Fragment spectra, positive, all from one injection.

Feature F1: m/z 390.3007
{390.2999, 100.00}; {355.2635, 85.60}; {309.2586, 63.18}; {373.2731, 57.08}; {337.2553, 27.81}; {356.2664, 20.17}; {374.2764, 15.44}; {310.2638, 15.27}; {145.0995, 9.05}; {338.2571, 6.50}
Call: Mass differences fit NH3 to 373.2731, H2O + NH3 to 355.2635. Best ion formula, uncertain: C24H40NO3+. This scan alone may not settle the call. tR 3.5 min.

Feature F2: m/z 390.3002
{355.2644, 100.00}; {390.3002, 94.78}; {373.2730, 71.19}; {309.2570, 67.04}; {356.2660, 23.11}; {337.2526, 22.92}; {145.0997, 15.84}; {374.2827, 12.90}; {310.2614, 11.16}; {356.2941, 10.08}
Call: Mass differences fit NH3 to 373.2730. The ion is C24H40NO3+. This scan alone may not settle the call. (p = 0.95). tR 3.5 min.

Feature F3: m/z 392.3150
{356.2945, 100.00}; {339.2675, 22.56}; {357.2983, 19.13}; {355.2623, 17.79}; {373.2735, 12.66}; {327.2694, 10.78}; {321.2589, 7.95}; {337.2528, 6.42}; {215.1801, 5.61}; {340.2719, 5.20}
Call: Mass differences fit 2 H2O to 356.2945. Peaks explained: 356.2945 C24H38NO+, 339.2675 C24H35O+. [M+H]+ of C24H41NO3; a weak lead is CC(CCC(N)=O)C1CCC2C3CCC4CC(O)CCC4(C)C3CC(O)C12C or something close to it. Likely class: Steroids and steroid derivatives. (p = 0.51). tR 3.7 min.
Structure candidates for C24H41NO3 [M+H]+, most likely first: CC(CCC(N)=O)C1CCC2C3CCC4CC(O)CCC4(C)C3CC(O)C12C, p=0.23; CC(CCC(N)=O)C1CCC2C3C(O)CC4CC(O)CCC4(C)C3CCC12C, p=0.08; something else, p=0.69

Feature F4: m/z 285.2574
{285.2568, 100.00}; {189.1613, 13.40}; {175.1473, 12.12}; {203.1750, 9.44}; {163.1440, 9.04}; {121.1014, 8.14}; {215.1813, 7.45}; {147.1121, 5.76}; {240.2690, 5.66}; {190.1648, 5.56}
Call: Main product ions: 175.1473 C13H19+, 121.1014 C9H13+. Best ion formula, uncertain: C21H33+. tR 4.4 min.

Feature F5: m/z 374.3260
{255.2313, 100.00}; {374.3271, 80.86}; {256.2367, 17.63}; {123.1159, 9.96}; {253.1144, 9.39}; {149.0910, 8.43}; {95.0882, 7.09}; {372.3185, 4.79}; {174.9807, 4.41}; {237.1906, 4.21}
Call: Best ion formula, uncertain: C21H44NO4+. This scan alone may not settle the call. (p = 0.88). tR 4.5 min.

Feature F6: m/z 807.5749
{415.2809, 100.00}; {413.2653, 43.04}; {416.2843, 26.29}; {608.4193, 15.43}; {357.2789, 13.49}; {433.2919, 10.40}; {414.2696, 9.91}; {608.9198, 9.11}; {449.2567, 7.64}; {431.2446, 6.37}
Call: The ion is C48H80NaO8+. This scan alone may not settle the call. (p = 0.95). tR 4.2 min.

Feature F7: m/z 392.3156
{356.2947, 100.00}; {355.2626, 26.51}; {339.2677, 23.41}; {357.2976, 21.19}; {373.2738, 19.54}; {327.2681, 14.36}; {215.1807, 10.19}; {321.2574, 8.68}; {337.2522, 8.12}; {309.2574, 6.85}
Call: Mass differences fit 2 H2O to 356.2947. Assigned ions: 356.2947 C24H38NO+, 339.2677 C24H35O+. [M+H]+ of C24H41NO3; a weak lead is CC(CCC(N)=O)C1CCC2C3CCC4CC(O)CCC4(C)C3CC(O)C12C or something close to it. Likely class: Steroids and steroid derivatives. (p = 0.51). tR 3.7 min.
Structure candidates for C24H41NO3 [M+H]+, most likely first: CC(CCC(N)=O)C1CCC2C3CCC4CC(O)CCC4(C)C3CC(O)C12C, p=0.23; CC(CCC(N)=O)C1CCC2C3C(O)CC4CC(O)CCC4(C)C3CCC12C, p=0.08; something else, p=0.69

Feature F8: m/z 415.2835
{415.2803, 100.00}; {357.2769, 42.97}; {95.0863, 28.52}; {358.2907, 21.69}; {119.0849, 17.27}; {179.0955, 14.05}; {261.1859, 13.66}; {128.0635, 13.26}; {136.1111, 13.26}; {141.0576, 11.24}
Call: Fragments: 357.2769 C24H37O2+, 119.0849 C9H11+. Best ion formula, uncertain: C26H39O4+. tR 3.8 min.

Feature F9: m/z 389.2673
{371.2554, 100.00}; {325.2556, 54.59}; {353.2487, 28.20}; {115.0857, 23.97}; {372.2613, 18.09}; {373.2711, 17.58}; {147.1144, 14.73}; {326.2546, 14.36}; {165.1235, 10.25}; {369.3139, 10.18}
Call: Mass differences fit H2O to 371.2554. The ion is C24H37O4+. This scan alone may not settle the call. tR 4.0 min.

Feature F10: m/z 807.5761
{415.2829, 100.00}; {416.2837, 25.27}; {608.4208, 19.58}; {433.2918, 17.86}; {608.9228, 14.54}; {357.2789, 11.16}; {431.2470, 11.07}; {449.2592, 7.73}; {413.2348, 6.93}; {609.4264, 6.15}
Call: The ion is C48H80NaO8+. This scan alone may not settle the call. (p = 0.95). tR 4.2 min.

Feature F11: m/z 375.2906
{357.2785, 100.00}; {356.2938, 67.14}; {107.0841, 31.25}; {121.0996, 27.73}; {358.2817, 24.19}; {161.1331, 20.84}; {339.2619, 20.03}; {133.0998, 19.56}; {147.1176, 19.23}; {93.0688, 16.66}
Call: Mass differences fit H2O to 357.2785. Main product ions: 357.2785 C24H37O2+, 133.0998 C10H13+, 107.0841 C8H11+, 93.0688 C7H9+. The ion is C24H39O3+. tR 3.7 min.

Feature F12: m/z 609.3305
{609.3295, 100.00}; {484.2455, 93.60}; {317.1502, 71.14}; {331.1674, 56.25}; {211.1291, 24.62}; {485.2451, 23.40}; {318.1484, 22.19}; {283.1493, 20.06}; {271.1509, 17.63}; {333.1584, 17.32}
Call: C33H45N4O7+; most likely C33H44N4O7 as [M+H]+. No structure assigned. This scan alone may not settle the call. (p = 0.82). tR 3.3 min.

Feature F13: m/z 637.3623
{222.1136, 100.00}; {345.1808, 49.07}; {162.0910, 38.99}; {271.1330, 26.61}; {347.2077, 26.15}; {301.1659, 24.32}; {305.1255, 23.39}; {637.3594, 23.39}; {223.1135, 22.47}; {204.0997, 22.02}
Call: Best ion formula, uncertain: C35H49N4O7+. This scan alone may not settle the call. (p = 0.79). tR 3.3 min.

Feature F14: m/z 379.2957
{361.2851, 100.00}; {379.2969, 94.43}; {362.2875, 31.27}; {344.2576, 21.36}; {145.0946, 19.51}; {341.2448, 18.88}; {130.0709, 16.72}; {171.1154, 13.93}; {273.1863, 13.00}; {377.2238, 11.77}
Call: Mass differences fit H2O to 361.2851, H2O + NH3 to 344.2576. Fragments: 361.2851 C22H37N2O2+, 344.2576 C22H34NO2+, 171.1154 C13H15+. Best ion formula, uncertain: C22H39N2O3+. (p = 0.57). tR 3.3 min.

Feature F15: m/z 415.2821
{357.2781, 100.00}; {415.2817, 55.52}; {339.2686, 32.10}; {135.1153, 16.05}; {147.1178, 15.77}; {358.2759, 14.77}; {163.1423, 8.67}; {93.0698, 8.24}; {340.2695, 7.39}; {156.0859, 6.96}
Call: Fragment formulas: 357.2781 C24H37O2+, 339.2686 C24H35O+. C24H40NaO4+; most likely C24H40O4 as [M+Na]+. No structure assigned. (p = 1.00). tR 3.9 min.
Structure candidates for C24H40O4 [M+Na]+, most likely first: Deoxycholic acid, CC(CCC(=O)O)C1CCC2C3CCC4CC(O)CCC4(C)C3CC(O)C12C, p=0.20; 1beta,3alpha-Dihydroxy-5beta-cholan-24-oic Acid, CC(CCC(=O)O)C1CCC2C3CCC4CC(O)CC(O)C4(C)C3CCC12C, p=0.13; CC(CCC(=O)O)C1CCC2C3CCC4CC(O)CCC4(C)C3C(O)CC12C, p=0.12; 11beta,12beta-Dihydroxy-5beta-cholan-24-oic Acid, CC(CCC(=O)O)C1CCC2C3CCC4CCCCC4(C)C3C(O)C(O)C12C, p=0.10; Avideoxycholic acid, CC(CCC(=O)O)C1C(O)CC2C3CCC4CC(O)CCC4(C)C3CCC21C, p=0.08; something else, p=0.37

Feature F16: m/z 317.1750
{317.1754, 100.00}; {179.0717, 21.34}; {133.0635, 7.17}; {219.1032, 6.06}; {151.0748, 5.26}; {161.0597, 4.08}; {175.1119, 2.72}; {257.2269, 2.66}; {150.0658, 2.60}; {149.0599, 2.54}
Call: Best ion formula, uncertain: C19H25O4+. tR 3.8 min.

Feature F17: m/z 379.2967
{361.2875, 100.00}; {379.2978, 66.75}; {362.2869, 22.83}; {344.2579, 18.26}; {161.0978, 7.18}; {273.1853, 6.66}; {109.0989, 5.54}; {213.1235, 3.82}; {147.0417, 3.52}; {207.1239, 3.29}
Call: Mass differences fit H2O + NH3 to 344.2579. Tentative formulas, best first: C20H44O4P+ 0.15. tR 3.3 min.

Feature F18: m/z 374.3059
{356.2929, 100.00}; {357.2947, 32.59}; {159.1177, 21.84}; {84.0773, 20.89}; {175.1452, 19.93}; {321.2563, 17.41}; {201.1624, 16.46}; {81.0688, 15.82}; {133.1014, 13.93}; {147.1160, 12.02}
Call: Mass differences fit H2O to 356.2929. Assigned ions: 356.2929 C24H38NO+, 321.2563 C24H33+, 201.1624 C15H21+, 81.0688 C6H9+. Best ion formula, uncertain: C24H40NO2+. (p = 0.79). tR 3.4 min.
Structure candidates for C24H39NO2 [M+H]+, most likely first: CC(CCC(N)=O)C1CCC2C3CC=C4CC(O)CCC4(C)C3CCC12C, p=0.39; CC(CCC(N)=O)C1CCC2C3=CCC4CC(O)CCC4(C)C3CCC21C, p=0.17; something else, p=0.44

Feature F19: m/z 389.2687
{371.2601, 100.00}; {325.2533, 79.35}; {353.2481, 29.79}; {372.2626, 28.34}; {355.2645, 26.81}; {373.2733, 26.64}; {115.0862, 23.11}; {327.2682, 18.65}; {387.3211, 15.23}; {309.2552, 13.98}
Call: Mass differences fit 2 H2O to 353.2481, CH2O2 + H2O to 325.2533. The ion is C24H37O4+. This scan alone may not settle the call. tR 4.0 min.

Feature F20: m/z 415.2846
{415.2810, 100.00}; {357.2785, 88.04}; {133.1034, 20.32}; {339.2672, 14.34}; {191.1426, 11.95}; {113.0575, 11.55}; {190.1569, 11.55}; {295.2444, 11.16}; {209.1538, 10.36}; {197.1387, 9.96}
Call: Main product ions: 357.2785 C24H37O2+, 339.2672 C24H35O+. Best ion formula, uncertain: C26H39O4+. (p = 0.84). tR 3.8 min.
Structure candidates for C26H38O4 [M+H]+, most likely first: Desoxycorticosterone pivalate, CC(C)(C)C(=O)OCC(=O)C1CCC2C3CCC4=CC(=O)CCC4(C)C3CCC12C, p=0.10; CC(=O)OCC(C)C1=CCC2C3CC=C4CC(OC(C)=O)CCC4(C)C3CCC12C, p=0.04; something else, p=0.86

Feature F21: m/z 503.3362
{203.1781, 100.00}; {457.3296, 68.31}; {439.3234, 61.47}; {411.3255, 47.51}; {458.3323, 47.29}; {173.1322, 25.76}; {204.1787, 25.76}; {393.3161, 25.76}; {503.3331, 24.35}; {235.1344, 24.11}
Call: Mass differences fit CH2O2 to 457.3296. The ion is C30H47O6+. This scan alone may not settle the call. tR 4.1 min.

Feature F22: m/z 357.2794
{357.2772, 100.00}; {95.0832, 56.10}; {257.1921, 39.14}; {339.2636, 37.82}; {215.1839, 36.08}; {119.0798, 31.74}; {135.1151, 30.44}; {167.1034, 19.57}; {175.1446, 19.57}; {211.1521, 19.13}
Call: Best ion formula, uncertain: C24H37O2+. Much of the strong signal is not assigned to this ion. tR 3.8 min.

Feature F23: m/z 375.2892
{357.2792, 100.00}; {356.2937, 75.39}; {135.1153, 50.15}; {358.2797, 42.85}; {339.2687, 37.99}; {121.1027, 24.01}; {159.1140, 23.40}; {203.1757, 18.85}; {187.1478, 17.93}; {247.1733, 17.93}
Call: Mass differences fit H2O to 357.2792, 2 H2O to 339.2687. Fragments: 357.2792 C24H37O2+, 135.1153 C10H15+. The ion is C24H39O3+. Much of the strong signal is not assigned to this ion. tR 3.8 min.

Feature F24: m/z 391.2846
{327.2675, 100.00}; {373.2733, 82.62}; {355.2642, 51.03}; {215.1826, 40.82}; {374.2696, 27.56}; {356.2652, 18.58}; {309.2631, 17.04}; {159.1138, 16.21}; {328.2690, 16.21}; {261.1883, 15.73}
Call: Mass differences fit H2O to 373.2733, 2 H2O to 355.2642, CH2O2 + H2O to 327.2675. The ion is C24H39O4+. Likely class: Steroids and steroid derivatives. This scan alone may not settle the call. (p = 0.94). tR 3.7 min.
Structure candidates for C24H38O4 [M+H]+, most likely first: 12-Ketolithocholic acid, CC(CCC(=O)O)C1CCC2C3CCC4CC(O)CCC4(C)C3CC(=O)C12C, p=0.07; 3beta-Hydroxy-11-oxo-5beta-cholan-24-oic Acid, CC(CCC(=O)O)C1CCC2C3CCC4CC(O)CCC4(C)C3C(=O)CC12C, p=0.05; something else, p=0.88

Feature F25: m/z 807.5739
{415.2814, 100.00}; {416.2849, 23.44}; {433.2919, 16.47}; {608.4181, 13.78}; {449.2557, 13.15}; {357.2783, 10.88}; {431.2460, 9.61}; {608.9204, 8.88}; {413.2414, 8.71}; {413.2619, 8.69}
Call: The ion is C48H80NaO8+. This scan alone may not settle the call. (p = 0.95). tR 4.2 min.

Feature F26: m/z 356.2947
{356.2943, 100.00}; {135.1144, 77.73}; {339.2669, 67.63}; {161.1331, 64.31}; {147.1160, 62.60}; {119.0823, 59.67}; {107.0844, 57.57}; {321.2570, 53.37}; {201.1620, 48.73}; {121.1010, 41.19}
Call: Mass differences fit NH3 to 339.2669, H2O + NH3 to 321.2570. Best ion formula, uncertain: C24H38NO+. This scan alone may not settle the call. tR 3.7 min.

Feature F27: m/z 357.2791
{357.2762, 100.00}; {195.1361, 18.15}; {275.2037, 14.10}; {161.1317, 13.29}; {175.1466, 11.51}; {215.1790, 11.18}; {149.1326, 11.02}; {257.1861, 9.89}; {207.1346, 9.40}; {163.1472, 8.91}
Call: Peaks explained: 195.1361 C12H19O2+, 161.1317 C12H17+. The ion is C24H37O2+. tR 4.1 min.

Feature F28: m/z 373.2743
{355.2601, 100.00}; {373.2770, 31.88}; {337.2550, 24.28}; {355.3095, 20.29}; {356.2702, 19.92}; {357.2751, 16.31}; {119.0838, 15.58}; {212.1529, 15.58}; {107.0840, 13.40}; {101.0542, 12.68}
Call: No annotation. tR 4.0 min.

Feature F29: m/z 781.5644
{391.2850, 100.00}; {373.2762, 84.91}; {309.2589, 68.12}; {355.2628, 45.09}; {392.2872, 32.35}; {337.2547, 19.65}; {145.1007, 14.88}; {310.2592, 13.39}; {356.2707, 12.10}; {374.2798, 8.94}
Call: Main product ions: 391.2850 C24H39O4+, 355.2628 C24H35O2+. The ion is C48H77O8+. tR 3.9 min.

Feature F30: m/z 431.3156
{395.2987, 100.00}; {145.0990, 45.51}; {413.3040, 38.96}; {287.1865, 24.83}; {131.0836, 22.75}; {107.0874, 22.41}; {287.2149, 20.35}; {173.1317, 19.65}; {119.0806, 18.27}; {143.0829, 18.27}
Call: Mass differences fit H2O to 413.3040. Fragments: 413.3040 C27H41O3+, 173.1317 C13H17+. The ion is C27H43O4+. Much of the strong signal is not assigned to this ion. tR 4.0 min.

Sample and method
Organism: Homo sapiens
Mass spectrometer: maXis
Study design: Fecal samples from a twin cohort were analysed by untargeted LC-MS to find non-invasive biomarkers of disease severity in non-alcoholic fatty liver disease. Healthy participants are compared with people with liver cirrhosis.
Sample metadata: method: reverse phase C18, ESI positive, maXis II; extract: methanol-water (1:1); clinical group: healthy; material: feces
Project: twin study
